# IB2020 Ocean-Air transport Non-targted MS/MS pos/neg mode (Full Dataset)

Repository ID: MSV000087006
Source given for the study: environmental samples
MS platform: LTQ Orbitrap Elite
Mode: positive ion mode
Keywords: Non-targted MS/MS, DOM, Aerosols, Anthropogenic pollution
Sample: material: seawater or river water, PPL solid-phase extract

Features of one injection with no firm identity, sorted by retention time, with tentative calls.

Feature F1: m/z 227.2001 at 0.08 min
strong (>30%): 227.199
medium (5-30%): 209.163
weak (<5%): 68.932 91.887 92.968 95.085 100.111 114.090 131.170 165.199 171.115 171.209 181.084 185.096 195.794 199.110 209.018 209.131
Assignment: Low-mass fragments fit 171.209 C12H27+, 95.085 C7H11+. No formula scored well. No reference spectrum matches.

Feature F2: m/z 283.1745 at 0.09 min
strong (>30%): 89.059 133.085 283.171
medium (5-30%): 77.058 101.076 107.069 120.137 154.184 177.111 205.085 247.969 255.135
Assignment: [M+H]+ of C12H26O7; probably Hexaethylene glycol, OCCOCCOCCOCCOCCOCCO or a near isomer. Class: Organooxygen compounds. Confidence 0.79.
Peaks:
m/z 89.059 C4H9O2+ (loss of C8H18O5)
m/z 107.069 C4H11O3+ (loss of C8H16O4)
m/z 133.085 C6H13O3+ (loss of C6H14O4)
m/z 177.111 C8H17O4+ (loss of C4H10O3)
m/z 283.171 C12H27O7+ precursor
Possible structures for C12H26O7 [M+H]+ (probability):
Hexaethylene glycol, OCCOCCOCCOCCOCCOCCO (43%)
none of these (57%)

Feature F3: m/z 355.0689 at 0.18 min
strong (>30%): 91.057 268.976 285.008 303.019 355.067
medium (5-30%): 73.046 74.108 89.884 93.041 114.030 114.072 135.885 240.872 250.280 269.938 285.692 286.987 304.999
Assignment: Reads as siloxane background ion. This scan alone may not settle the call. Confidence 0.93.

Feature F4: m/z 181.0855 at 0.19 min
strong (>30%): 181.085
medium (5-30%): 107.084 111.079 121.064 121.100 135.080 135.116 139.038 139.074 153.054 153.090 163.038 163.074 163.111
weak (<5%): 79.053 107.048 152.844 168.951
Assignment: C10H13O3+; most likely C10H12O3 as [M+H]+. No structure assigned. Confidence 0.83.
Peaks:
m/z 79.053 C6H7+ (loss of C4H6O3)
m/z 107.048 C7H7O+ (loss of C3H6O2)
m/z 107.084 C8H11+ (loss of C2H2O3)
m/z 111.079 C7H11O+ (loss of C3H2O2)
m/z 121.064 C8H9O+ (loss of C2H4O2)
m/z 135.080 C9H11O+ (loss of CH2O2)
m/z 139.038 C7H7O3+ (loss of C3H6)
m/z 139.074 C8H11O2+ (loss of C2H2O)
m/z 153.054 C8H9O3+ (loss of C2H4)
m/z 153.090 C9H13O2+ (loss of CO)
m/z 163.074 C10H11O2+ (loss of H2O)
m/z 181.085 C10H13O3+ precursor

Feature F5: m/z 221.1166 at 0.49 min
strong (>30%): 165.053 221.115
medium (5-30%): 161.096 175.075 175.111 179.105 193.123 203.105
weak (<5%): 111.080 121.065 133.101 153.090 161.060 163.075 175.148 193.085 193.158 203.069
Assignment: C13H17O3+; most likely C13H16O3 as [M+H]+. No structure assigned. Confidence 0.76.
Peaks:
m/z 111.080 C7H11O+ (loss of C6H6O2)
m/z 121.065 C8H9O+ (loss of C5H8O2)
m/z 133.101 C10H13+ (loss of C3H4O3)
m/z 153.090 C9H13O2+ (loss of C4H4O)
m/z 161.096 C11H13O+ (loss of C2H4O2)
m/z 163.075 C10H11O2+ (loss of C3H6O)
m/z 165.053 C9H9O3+ (loss of C4H8)
m/z 175.075 C11H11O2+ (loss of C2H6O)
m/z 175.111 C12H15O+ (loss of CH2O2)
m/z 179.105 C11H15O2+ (loss of C2H2O)
m/z 193.085 C11H13O3+ (loss of C2H4)
m/z 203.105 C13H15O2+ (loss of H2O)
m/z 221.115 C13H17O3+ precursor

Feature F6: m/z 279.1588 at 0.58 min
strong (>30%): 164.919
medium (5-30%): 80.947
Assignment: Composition C16H23O4+; not identified further. This scan alone may not settle the call. Some main peaks are unassigned, so the spectrum may be mixed.

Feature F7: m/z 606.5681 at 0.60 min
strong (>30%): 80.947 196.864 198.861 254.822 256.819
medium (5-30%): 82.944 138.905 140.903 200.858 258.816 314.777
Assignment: Reads as inorganic or metal-containing ion. Confidence 0.80.

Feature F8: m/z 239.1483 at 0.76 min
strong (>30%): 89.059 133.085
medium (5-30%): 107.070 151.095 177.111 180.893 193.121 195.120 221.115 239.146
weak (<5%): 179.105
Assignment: [M+H]+ of C10H22O6; best candidate, uncertain: pentaethylene glycol, OCCOCCOCCOCCOCCO. Class: Organooxygen compounds. Confidence 0.59.
Peaks:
m/z 89.059 C4H9O2+ (loss of C6H14O4)
m/z 107.070 C4H11O3+ (loss of C6H12O3)
m/z 133.085 C6H13O3+ (loss of C4H10O3)
m/z 151.095 C6H15O4+ (loss of C4H8O2)
m/z 177.111 C8H17O4+ (loss of C2H6O2)
m/z 239.146 C10H23O6+ precursor
Possible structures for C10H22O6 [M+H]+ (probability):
pentaethylene glycol, OCCOCCOCCOCCOCCO (59%)
none of these (41%)

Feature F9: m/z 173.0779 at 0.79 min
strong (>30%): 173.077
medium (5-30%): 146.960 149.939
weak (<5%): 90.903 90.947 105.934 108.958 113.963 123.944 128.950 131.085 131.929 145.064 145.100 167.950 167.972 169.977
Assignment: Reads as inorganic or metal-containing ion. Confidence 0.80.

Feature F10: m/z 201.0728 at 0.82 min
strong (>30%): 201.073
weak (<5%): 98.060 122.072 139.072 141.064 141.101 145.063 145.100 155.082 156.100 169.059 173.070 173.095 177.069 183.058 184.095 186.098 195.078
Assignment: Best ion formula, uncertain: C7H14NaO5+. The call may need more than this one scan.

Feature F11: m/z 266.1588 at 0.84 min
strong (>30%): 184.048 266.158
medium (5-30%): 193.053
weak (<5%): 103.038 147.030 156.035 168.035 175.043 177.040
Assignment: Best ion formula, uncertain: C11H24NO6+. This ion alone may not settle the call.

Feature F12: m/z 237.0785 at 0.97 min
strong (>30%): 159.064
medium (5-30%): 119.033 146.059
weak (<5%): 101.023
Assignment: Candidate ion formulas, none certain: C9H17O5S+ (score 0.77, explains 76%). The first would be C9H16O5S as [M+H]+. Under C9H17O5S+: fragments: 159.064 C7H11O4+, 119.033 C4H7O4+, 101.023 C4H5O3+. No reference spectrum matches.

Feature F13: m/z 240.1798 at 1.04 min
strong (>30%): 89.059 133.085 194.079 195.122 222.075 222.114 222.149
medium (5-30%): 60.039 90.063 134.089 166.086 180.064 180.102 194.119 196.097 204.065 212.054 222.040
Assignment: [M+NH4]+ of C10H22O5; best candidate, uncertain: 3,6,9,12-Tetraoxatetradecan-1-ol, CCOCCOCCOCCOCCO.

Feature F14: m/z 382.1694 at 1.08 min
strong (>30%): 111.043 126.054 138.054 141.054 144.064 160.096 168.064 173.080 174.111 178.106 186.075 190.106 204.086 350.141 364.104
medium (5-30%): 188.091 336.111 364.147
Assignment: C15H28NO10+; most likely C15H27NO10 as [M+H]+. No structure assigned. Class: Organooxygen compounds. Confidence 0.88.
Peaks:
m/z 111.043 C6H7O2+
m/z 126.054 C6H8NO2+
m/z 138.054 C7H8NO2+
m/z 141.054 C7H9O3+
m/z 144.064 C6H10NO3+
m/z 160.096 C7H14NO3+
m/z 168.064 C8H10NO3+
m/z 173.080 C8H13O4+
m/z 174.111 C8H16NO3+
m/z 178.106 C7H16NO4+
m/z 186.075 C8H12NO4+ (loss of C7H16O6)
m/z 188.091 C8H14NO4+ (loss of C7H14O6)
m/z 190.106 C8H16NO4+ (loss of C7H12O6)
m/z 204.086 C8H14NO5+ (loss of C7H14O5)
m/z 350.141 C14H24NO9+ (loss of CH4O)
Possible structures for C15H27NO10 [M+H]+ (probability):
COC1OC(CO)C(OC2OC(C)C(O)C(O)C2O)C(O)C1NC(C)=O (9%)
alpha-Fucp-(1->3)-GlcpNAcOMe, COC1OC(CO)C(O)C(OC2OC(C)C(O)C(O)C2O)C1NC(C)=O (9%)
none of these (82%)

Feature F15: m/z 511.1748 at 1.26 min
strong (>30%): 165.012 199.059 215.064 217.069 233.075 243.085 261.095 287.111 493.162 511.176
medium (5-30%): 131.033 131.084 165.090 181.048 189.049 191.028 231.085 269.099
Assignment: Precursor loses H2O to 493.162. Low-mass fragments fit 165.090 C10H13O2+, 131.084 C10H11+, 131.033 C5H7O4+. No formula scored well. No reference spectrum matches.

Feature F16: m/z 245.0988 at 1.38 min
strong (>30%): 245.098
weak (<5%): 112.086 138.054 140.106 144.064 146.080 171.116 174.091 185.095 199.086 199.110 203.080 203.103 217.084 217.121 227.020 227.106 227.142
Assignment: Best ion formula, uncertain: C9H18NaO6+. This ion alone may not settle the call.

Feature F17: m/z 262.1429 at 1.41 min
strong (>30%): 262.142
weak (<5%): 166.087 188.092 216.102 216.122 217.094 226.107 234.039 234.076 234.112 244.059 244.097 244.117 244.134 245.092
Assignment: Best ion formula, uncertain: C15H20NO3+. This scan alone may not settle the call.

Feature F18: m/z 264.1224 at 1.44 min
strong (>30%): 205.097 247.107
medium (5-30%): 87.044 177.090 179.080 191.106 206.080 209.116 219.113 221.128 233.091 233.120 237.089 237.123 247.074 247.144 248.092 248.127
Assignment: Best ion formula, uncertain: C14H18NO4+. Some main peaks are unassigned, so the spectrum may be mixed.

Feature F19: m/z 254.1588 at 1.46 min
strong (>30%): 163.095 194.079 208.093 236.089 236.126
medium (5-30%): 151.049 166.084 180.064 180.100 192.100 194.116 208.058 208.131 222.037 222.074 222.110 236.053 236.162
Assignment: Composition C10H24NO6+; not identified further. This scan alone may not settle the call.

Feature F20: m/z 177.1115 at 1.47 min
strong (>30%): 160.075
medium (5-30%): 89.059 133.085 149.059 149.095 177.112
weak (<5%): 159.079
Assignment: Low-mass fragments fit 133.085 C6H13O3+, 89.059 C4H9O2+. Often a marker: 89.059 (polyethylene glycol unit); isomers are possible. No formula scored well. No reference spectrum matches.

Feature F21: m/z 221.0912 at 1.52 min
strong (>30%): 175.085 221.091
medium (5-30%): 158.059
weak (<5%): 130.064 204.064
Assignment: [M+H]+ of C11H12N2O3; best candidate, uncertain: Oxindolylalanine, NC(CC1C(=O)Nc2ccccc21)C(=O)O. Class: Indoles and derivatives. Confidence 0.64.
Peaks:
m/z 130.064 C9H8N+ (loss of C2H5NO3)
m/z 158.059 C10H8NO+ (loss of CH5NO2)
m/z 175.085 C10H11N2O+ (loss of CH2O2)
m/z 204.064 C11H10NO3+ (loss of NH3)
m/z 221.091 C11H13N2O3+ precursor
Possible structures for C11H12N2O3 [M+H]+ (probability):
Oxindolylalanine, NC(CC1C(=O)Nc2ccccc21)C(=O)O (64%)
O=C(O)C1CC2c3ccccc3NOC2N1 (4%)
2-(3-amino-2-oxo-3,4-dihydro-1H-quinolin-4-yl)acetic acid, NC1C(=O)Nc2ccccc2C1CC(=O)O (4%)
O=C(O)C1CC2(O)c3ccccc3NC2N1 (3%)
none of these (25%)

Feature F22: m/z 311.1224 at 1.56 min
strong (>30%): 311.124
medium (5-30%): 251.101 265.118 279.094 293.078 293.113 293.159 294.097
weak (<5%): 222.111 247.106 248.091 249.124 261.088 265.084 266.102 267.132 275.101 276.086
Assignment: Precursor loses CH4O to 279.094, 2 H2O to 275.101, CO2 to 267.132, C2H4O2 to 251.101. No formula scored well. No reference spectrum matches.

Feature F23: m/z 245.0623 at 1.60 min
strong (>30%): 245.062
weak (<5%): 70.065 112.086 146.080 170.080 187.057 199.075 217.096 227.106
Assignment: Low-mass fragments fit 70.065 C4H8N+. Often a marker: 70.065 (proline immonium); isomers are possible. No formula scored well. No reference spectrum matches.

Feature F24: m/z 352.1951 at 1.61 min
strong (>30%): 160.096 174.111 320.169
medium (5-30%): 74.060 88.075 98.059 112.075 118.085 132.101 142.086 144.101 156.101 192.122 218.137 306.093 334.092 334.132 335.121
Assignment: C15H30NO8+; most likely C15H29NO8 as [M+H]+. No structure assigned. Confidence 0.76.
Peaks:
m/z 74.060 C3H8NO+
m/z 88.075 C4H10NO+
m/z 98.059 C5H8NO+
m/z 112.075 C6H10NO+
m/z 118.085 C5H12NO2+
m/z 132.101 C6H14NO2+
m/z 142.086 C7H12NO2+
m/z 144.101 C7H14NO2+
m/z 156.101 C8H14NO2+ (loss of C7H16O6)
m/z 160.096 C7H14NO3+ (loss of C8H16O5)
m/z 174.111 C8H16NO3+ (loss of C7H14O5)
m/z 192.122 C8H18NO4+ (loss of C7H12O4)
m/z 218.137 C10H20NO4+ (loss of C5H10O4)
m/z 320.169 C14H26NO7+ (loss of CH4O)

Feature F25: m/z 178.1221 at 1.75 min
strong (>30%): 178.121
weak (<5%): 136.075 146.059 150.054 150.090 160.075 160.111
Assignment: Composition C11H16NO+; not identified further.
